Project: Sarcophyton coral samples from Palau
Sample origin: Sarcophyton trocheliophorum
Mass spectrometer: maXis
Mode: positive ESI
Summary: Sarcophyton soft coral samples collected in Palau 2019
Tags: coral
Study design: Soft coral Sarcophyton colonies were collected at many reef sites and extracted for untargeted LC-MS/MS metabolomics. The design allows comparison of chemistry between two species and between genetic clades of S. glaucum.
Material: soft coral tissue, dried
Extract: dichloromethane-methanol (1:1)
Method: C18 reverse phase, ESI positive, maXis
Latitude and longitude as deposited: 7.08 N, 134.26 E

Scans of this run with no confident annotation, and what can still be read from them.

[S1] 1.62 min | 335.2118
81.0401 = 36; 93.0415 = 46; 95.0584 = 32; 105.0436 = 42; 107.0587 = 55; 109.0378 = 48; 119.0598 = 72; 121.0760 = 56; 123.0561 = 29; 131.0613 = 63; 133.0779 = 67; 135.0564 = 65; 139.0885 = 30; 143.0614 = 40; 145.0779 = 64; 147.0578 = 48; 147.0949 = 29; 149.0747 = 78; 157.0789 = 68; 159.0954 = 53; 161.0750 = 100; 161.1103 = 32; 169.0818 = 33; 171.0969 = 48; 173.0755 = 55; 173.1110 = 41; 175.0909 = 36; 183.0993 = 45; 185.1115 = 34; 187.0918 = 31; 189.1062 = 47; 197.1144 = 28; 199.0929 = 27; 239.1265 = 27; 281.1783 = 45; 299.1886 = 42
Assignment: Precursor loses 3 H2O to 281.1783. Fragments with one fitting formula: 119.0598 C7H7N2+.

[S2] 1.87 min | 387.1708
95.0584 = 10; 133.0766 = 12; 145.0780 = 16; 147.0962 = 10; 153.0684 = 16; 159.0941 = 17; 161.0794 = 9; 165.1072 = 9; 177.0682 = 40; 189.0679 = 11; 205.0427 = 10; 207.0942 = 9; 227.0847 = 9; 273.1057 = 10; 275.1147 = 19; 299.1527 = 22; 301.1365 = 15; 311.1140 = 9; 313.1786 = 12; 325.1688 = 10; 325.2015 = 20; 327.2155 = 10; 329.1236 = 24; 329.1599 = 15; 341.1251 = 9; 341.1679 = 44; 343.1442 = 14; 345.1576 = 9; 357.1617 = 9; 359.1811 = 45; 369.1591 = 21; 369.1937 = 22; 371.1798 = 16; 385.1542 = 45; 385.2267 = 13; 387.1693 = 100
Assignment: Best ion formula, uncertain: C24H23N2O3+. A better scan would help confirm this.

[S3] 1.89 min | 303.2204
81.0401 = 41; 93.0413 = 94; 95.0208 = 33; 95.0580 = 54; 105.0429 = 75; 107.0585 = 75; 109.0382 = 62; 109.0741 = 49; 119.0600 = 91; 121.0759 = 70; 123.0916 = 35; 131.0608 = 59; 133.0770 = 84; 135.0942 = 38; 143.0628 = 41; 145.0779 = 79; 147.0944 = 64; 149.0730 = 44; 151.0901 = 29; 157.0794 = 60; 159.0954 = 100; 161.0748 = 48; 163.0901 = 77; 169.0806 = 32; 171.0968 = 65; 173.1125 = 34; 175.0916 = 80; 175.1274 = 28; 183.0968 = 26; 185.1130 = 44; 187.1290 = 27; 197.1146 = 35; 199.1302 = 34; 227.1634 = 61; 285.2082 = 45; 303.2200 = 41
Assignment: Precursor loses H2O to 285.2082.

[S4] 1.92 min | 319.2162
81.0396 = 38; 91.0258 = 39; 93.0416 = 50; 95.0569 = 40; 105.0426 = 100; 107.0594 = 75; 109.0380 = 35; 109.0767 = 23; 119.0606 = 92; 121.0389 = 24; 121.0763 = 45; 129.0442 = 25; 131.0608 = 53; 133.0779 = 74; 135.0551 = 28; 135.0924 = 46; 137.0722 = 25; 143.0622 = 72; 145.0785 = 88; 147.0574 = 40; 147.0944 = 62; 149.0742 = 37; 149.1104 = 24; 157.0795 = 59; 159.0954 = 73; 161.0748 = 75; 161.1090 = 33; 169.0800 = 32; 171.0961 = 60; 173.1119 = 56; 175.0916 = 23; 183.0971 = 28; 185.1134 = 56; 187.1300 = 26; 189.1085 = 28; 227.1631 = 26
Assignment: Fragments with one fitting formula: 129.0442 C8H5N2+, 119.0606 C7H7N2+.

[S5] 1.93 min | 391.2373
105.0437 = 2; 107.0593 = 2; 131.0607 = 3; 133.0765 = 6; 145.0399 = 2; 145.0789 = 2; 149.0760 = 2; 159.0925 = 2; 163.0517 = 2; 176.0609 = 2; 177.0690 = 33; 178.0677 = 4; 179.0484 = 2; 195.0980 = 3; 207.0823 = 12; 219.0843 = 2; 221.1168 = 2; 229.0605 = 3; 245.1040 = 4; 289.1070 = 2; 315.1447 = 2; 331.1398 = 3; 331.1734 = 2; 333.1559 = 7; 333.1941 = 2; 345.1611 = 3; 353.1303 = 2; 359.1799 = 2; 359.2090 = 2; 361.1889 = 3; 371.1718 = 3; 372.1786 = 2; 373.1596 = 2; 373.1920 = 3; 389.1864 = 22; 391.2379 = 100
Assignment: Unknown.

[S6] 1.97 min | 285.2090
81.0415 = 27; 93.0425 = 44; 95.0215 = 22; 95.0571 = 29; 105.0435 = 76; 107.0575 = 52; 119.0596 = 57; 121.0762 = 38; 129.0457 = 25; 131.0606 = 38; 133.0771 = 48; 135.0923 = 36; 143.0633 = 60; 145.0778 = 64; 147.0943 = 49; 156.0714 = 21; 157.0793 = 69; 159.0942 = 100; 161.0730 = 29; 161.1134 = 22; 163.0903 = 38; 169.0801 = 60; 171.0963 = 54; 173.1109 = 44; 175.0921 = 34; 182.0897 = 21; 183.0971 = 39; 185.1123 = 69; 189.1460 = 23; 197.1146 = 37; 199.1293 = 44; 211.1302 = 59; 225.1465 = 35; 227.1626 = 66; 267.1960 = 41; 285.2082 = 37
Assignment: Fragments with one fitting formula: 135.0923 C8H11N2+.

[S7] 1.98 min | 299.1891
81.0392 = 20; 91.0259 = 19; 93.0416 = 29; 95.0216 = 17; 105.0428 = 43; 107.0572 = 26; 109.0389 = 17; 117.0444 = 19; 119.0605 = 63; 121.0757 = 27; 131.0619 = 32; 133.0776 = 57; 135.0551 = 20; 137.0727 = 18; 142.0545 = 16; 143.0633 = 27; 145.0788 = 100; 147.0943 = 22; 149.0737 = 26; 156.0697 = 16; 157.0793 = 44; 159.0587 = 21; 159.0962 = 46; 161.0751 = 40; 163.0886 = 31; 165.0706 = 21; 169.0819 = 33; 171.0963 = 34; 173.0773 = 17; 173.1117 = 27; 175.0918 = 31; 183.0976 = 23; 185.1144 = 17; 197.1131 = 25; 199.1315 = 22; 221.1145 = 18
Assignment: Not annotated.

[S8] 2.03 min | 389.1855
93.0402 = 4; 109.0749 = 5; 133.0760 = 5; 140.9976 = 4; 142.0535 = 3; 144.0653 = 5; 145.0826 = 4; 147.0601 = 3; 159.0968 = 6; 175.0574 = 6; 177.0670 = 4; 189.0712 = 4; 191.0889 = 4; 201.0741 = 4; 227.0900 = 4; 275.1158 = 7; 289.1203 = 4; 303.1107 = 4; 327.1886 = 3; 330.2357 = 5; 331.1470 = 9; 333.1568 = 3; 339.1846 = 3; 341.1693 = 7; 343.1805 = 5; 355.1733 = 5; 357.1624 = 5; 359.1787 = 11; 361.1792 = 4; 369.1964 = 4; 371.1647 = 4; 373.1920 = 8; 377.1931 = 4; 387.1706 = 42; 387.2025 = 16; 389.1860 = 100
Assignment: Precursor loses CH2O2 to 343.1805. Fragments with one fitting formula: 144.0653 C6H10NO3+.

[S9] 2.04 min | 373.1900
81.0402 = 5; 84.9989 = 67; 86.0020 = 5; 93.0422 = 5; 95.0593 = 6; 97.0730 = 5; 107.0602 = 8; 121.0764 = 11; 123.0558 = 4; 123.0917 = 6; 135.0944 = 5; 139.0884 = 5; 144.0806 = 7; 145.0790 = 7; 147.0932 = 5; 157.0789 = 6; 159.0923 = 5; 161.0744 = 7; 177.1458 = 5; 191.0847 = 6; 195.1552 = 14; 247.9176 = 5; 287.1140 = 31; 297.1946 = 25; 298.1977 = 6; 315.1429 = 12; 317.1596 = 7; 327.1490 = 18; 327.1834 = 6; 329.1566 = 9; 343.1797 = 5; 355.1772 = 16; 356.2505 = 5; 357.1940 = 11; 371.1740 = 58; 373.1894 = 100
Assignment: Fragments with one fitting formula: 159.0923 C10H11N2+, 144.0806 C10H10N+, 123.0917 C7H11N2+, 123.0558 C6H7N2O+, 107.0602 C6H7N2+.

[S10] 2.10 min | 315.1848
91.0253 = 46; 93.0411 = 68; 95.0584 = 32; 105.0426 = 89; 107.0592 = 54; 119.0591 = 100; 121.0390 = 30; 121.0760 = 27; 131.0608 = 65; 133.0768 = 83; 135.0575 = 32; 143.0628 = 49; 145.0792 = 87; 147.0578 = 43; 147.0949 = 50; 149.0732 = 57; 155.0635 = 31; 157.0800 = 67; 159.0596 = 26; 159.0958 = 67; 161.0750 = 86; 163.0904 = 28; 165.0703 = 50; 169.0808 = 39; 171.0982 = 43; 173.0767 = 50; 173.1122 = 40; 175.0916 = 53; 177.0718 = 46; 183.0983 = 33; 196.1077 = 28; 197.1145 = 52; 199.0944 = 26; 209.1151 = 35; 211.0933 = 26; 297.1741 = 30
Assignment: Precursor loses H2O to 297.1741. Fragments with one fitting formula: 165.0703 C13H9+.

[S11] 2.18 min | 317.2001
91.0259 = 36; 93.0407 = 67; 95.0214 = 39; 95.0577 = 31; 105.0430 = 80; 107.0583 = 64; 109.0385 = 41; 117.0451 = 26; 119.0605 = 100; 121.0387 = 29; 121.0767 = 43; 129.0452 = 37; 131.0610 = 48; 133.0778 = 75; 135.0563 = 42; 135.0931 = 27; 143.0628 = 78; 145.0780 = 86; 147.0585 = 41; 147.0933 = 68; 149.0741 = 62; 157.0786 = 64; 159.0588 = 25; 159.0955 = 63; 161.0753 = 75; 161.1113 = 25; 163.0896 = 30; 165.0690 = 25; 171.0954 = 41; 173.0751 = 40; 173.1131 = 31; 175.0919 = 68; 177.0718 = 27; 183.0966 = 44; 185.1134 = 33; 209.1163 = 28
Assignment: Fragments with one fitting formula: 129.0452 C8H5N2+, 119.0605 C7H7N2+, 117.0451 C7H5N2+.

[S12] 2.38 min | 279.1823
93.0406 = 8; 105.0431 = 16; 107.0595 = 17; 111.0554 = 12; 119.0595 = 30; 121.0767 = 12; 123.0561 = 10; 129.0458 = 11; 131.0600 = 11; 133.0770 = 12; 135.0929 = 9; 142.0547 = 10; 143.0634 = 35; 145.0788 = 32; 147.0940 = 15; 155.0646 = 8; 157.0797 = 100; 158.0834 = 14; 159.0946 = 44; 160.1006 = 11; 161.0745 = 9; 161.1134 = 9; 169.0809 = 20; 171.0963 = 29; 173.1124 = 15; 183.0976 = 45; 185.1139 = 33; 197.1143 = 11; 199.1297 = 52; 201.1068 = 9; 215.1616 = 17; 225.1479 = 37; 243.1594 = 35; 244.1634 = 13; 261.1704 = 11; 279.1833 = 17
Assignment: Precursor loses H2O to 261.1704. Fragments with one fitting formula: 111.0554 C5H7N2O+.

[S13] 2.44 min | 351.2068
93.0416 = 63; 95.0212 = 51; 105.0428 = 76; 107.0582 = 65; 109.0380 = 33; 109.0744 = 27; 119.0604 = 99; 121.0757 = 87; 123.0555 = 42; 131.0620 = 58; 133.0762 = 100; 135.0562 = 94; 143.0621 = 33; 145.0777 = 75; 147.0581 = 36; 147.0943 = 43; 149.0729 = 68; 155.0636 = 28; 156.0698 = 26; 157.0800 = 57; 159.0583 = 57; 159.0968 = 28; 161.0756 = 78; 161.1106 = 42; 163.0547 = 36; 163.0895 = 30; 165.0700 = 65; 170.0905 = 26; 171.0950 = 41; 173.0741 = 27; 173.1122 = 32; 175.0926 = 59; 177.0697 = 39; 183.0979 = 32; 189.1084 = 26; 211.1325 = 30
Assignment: Fragments with one fitting formula: 163.0547 C13H7+, 123.0555 C6H7N2O+, 119.0604 C7H7N2+.

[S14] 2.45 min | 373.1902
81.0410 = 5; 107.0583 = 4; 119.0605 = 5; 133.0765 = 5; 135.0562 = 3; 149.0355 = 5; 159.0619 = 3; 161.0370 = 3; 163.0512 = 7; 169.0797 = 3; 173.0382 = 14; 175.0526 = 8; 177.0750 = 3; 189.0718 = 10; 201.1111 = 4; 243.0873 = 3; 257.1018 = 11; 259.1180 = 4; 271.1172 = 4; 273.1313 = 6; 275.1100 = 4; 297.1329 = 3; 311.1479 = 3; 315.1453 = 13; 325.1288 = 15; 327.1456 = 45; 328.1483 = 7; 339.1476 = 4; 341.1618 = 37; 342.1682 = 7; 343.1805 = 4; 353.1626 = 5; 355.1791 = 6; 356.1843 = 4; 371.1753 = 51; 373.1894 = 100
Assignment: Precursor loses H2O to 355.1791. Fragments with one fitting formula: 119.0605 C7H7N2+.

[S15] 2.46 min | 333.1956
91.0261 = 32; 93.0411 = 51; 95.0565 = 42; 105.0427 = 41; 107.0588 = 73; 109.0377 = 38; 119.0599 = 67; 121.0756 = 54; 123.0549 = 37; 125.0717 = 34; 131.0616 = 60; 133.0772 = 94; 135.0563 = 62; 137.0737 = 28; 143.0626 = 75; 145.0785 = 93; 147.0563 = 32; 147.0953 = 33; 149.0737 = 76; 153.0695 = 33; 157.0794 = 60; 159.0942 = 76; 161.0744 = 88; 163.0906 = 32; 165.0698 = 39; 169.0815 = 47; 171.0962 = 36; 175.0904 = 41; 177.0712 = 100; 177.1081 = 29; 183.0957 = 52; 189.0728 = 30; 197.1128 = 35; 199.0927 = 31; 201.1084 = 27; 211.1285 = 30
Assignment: Fragments with one fitting formula: 119.0599 C7H7N2+.

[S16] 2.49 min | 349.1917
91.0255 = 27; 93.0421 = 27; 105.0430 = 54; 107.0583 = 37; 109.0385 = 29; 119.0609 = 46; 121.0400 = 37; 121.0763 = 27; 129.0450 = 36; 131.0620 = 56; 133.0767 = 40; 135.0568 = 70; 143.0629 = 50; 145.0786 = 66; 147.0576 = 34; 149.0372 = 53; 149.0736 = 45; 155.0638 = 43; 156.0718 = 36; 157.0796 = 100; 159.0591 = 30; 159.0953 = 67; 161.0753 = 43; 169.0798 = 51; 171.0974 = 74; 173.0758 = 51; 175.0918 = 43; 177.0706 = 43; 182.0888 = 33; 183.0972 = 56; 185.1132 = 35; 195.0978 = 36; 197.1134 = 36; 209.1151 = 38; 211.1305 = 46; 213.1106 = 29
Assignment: Fragments with one fitting formula: 129.0450 C8H5N2+, 119.0609 C7H7N2+.
